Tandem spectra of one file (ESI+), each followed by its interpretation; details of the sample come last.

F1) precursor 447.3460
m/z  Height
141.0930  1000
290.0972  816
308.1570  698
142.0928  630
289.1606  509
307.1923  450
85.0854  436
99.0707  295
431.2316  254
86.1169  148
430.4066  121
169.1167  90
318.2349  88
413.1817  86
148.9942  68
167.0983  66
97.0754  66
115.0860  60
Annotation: Best ion formula, uncertain: C28H47O4+. A better scan would help confirm this. Much of the strong signal is not assigned to this ion. Eluted at 906 s.

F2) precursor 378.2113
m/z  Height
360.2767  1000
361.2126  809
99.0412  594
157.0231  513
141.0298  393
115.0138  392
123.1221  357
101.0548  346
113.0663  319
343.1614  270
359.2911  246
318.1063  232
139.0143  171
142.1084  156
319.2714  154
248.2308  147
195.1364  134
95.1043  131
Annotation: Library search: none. No formula scored well. By mass alone: 142.1084 C5H12N5+, 141.0298 C5H5N2O3+. Eluted at 909 s.

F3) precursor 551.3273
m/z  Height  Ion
439.2028  1000  C26H32O4P+
383.1404  288  C22H24O4P+
495.2657  159  C30H40O4P+ loss of C4H8
327.0775  31
Annotation: Tentatively bis(2,4-ditert-butylphenyl) phenyl phosphate, CC(C)(C)c1ccc(OP(=O)(Oc2ccccc2)Oc2ccc(C(C)(C)C)cc2C(C)(C)C)c(C(C)(C)C)c1 (C34H47O4P, [M+H]+). Class: Organic phosphoric acids and derivatives. Eluted at 914 s.
Possible structures for C34H47O4P [M+H]+ (probability): 55% bis(2,4-ditert-butylphenyl) phenyl phosphate, CC(C)(C)c1ccc(OP(=O)(Oc2ccccc2)Oc2ccc(C(C)(C)C)cc2C(C)(C)C)c(C(C)(C)C)c1; 45% other

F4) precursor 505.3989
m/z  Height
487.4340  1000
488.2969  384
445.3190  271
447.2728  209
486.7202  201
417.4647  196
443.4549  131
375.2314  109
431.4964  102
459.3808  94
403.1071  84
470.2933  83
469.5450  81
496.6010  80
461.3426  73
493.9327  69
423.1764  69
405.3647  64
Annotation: Best ion formula, uncertain: C30H53N2O4+. A better scan would help confirm this. Eluted at 915 s.

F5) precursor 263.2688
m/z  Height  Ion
132.1381  1000  C7H18NO+
104.9920  89
245.1534  53
123.0803  33
245.2263  27
245.1164  26
217.1584  25
137.0959  25
203.1061  23
109.1010  22
245.1893  20
146.1541  19
227.1423  18
109.0646  17
217.1221  17
175.1119  16
135.1163  16
221.1161  16
Annotation: Best ion formula, uncertain: C14H35N2O2+. Eluted at 915 s.

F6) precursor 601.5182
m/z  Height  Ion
601.5182  1000  C39H69O4+ (precursor)
95.0852  430  C7H11+
109.1010  309  C8H13+
121.1011  246  C9H13+
135.1167  243  C10H15+
265.2524  202  C18H33O+
123.1167  187  C9H15+
263.2368  161  C18H31O+
97.1008  143  C7H13+
149.1324  137  C11H17+
93.0695  122  C7H9+
107.0853  112  C8H11+
111.1166  92  C8H15+
137.1324  90  C10H17+
247.2417  88  C18H31+
163.1481  83  C12H19+
133.1010  71  C10H13+
161.1324  69  C12H17+
Annotation: C39H69O4+; most likely C39H70O5 as [M+H-H2O]+. No structure assigned. Eluted at 922 s.

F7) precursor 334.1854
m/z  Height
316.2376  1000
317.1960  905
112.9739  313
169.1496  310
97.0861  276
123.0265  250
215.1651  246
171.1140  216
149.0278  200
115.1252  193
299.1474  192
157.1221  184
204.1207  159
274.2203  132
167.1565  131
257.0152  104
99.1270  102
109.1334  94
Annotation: Best ion formula, uncertain: C15H28NO7+. A better scan would help confirm this. Eluted at 936 s.

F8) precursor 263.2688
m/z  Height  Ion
132.1381  1000  C7H18NO+
104.9921  92
245.1527  52
245.1170  29
245.1894  27
245.2261  27
203.1059  24
123.0800  22
137.0962  21
217.1221  20
175.1115  18
109.1010  18
217.1583  15
123.1168  15
95.0851  13
146.1539  13
107.0851  13
227.1437  13
Annotation: Best ion formula, uncertain: C14H35N2O2+. Eluted at 939 s.

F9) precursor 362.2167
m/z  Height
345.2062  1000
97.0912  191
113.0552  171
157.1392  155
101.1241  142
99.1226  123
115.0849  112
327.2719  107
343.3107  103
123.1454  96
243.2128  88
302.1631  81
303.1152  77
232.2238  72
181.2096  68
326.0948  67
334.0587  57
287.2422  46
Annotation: Composition C17H32NO7+; not identified further. A better scan would help confirm this. Eluted at 948 s.

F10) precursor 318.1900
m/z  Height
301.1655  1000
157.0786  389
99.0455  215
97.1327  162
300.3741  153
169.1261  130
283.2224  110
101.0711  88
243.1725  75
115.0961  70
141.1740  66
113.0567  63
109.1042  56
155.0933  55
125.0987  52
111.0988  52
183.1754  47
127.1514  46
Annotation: Composition C15H28NO6+; not identified further. A better scan would help confirm this. Eluted at 950 s.

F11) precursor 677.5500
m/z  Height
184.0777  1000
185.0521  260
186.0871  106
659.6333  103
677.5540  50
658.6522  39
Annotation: Likely inorganic or metal-containing ion. A better scan would help confirm this. Eluted at 959 s.

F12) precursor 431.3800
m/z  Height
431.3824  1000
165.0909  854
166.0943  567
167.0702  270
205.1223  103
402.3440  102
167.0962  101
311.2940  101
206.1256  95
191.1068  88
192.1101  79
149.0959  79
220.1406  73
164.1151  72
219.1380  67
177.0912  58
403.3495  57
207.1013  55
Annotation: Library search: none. No formula scored well. By mass alone: 149.0959 C10H13O+. Eluted at 960 s.

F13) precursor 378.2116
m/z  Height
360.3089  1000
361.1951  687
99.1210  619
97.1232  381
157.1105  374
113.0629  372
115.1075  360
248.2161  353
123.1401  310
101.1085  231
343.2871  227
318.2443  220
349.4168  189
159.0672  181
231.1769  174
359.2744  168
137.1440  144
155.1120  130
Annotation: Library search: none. No formula scored well. Eluted at 961 s.

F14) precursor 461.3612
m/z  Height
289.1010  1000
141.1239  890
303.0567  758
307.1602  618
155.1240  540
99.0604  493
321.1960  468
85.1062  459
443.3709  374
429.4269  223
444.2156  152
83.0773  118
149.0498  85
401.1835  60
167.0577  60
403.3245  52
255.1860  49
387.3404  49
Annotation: Best ion formula, uncertain: C29H49O4+. A better scan would help confirm this. Much of the strong signal is not assigned to this ion. Eluted at 969 s.

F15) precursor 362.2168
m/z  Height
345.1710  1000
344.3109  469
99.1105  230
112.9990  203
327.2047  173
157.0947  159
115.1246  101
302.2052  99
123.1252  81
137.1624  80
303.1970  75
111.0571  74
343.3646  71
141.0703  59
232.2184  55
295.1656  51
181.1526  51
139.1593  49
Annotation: Composition C17H32NO7+; not identified further. A better scan would help confirm this. Eluted at 970 s.

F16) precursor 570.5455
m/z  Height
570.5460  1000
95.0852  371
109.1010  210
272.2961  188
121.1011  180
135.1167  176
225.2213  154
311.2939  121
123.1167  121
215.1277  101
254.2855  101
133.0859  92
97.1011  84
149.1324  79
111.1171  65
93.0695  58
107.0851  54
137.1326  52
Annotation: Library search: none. No formula scored well. By mass alone: 149.1324 C11H17+, 137.1326 C10H17+, 135.1167 C10H15+, 133.0859 C6H13O3+, 123.1167 C9H15+, 121.1011 C9H13+, 111.1171 C8H15+, 109.1010 C8H13+, 107.0851 C8H11+, 97.1011 C7H13+, 95.0852 C7H11+, 93.0695 C7H9+. Commonly read as 133.0859 (polyethylene glycol unit), though other structures fit. Eluted at 975 s.

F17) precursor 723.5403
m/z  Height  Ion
540.4754  1000
664.4683  402  C36H68NNaO6P+ loss of C3H9N
541.4782  240
146.9819  147  C2H5NaO4P+
665.4711  105
723.5423  36  C39H77N2NaO6P+ (precursor)
500.4827  28
518.4937  28
Annotation: Tentatively the lipid SM 34:2;O2 (C39H77N2O6P, [M+Na]+). Eluted at 978 s.

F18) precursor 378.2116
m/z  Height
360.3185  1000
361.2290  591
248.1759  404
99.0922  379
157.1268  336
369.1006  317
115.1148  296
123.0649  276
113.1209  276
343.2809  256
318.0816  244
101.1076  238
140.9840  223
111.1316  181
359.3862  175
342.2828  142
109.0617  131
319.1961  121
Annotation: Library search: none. No formula scored well. By mass alone: 101.1076 C5H13N2+, 99.0922 C5H11N2+. Eluted at 983 s.

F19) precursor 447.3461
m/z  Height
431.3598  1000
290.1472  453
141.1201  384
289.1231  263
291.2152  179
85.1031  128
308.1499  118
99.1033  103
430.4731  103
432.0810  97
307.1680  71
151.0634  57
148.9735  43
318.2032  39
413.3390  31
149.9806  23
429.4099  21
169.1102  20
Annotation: Best ion formula, uncertain: C28H47O4+. A better scan would help confirm this. Much of the strong signal is not assigned to this ion. Eluted at 983 s.

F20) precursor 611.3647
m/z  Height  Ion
499.2397  1000  C32H36O3P+
555.3024  242  C36H44O3P+ loss of C4H8
443.1769  132  C28H28O3P+
611.3652  20  C40H52O3P+ (precursor)
Annotation: Best ion formula, uncertain: C40H52O3P+. Class: Benzene and substituted derivatives. Eluted at 993 s.
Possible structures for C40H51O3P [M+H]+ (probability): 10% CC(C)(C)c1ccc(OP(Oc2ccc(-c3ccccc3)cc2)Oc2ccc(C(C)(C)C)cc2C(C)(C)C)c(C(C)(C)C)c1 (in silico); 90% other

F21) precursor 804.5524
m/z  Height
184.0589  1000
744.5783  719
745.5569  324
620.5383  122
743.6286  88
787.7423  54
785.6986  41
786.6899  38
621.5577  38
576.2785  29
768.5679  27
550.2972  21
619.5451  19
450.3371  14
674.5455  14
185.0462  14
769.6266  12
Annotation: Best ion formula, uncertain: C46H79NO8P+. A better scan would help confirm this. Eluted at 1006 s.

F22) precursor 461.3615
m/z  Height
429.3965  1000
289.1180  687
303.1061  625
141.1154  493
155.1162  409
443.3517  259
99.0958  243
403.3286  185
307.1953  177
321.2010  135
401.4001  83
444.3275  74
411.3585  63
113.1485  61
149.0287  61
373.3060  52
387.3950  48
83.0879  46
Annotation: Best ion formula, uncertain: C29H49O4+. A better scan would help confirm this. Much of the strong signal is not assigned to this ion. Eluted at 1013 s.

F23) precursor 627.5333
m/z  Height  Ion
341.3050  1000  C21H41O3+
95.0853  339  C7H11+
119.0854  266  C9H11+
91.0539  241  C7H7+
627.5344  236  C41H71O4+ (precursor)
203.1794  218  C15H23+
133.1012  209  C10H13+
109.1010  207  C8H13+
105.0697  187  C8H9+
93.0696  132  C7H9+
123.1167  122  C9H15+
342.3084  121
97.1009  112  C7H13+
395.3157  108  C24H43O4+
121.1011  106  C9H13+
147.1169  105  C11H15+
131.0855  104  C10H11+
107.0853  89  C8H11+
Annotation: Best ion formula, uncertain: C41H71O4+. Eluted at 1015 s.

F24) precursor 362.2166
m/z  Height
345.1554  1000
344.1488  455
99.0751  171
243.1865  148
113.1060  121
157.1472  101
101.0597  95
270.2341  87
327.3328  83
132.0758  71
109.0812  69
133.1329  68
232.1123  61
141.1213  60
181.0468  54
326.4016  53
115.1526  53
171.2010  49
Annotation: Composition C17H32NO7+; not identified further. A better scan would help confirm this. Eluted at 1016 s.

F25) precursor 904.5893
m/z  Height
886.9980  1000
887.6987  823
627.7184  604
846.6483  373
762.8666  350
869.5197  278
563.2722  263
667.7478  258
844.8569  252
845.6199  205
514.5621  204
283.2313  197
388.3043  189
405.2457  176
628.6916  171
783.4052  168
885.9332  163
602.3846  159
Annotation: Best ion formula, uncertain: C47H87NO13P+. A better scan would help confirm this. Much of the strong signal is not assigned to this ion. Eluted at 1027 s.

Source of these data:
Species: Homo sapiens
MS platform: LTQ Velos ETD
Material: blood plasma
Method: LC-MS/MS lipidomics, positive mode
Project: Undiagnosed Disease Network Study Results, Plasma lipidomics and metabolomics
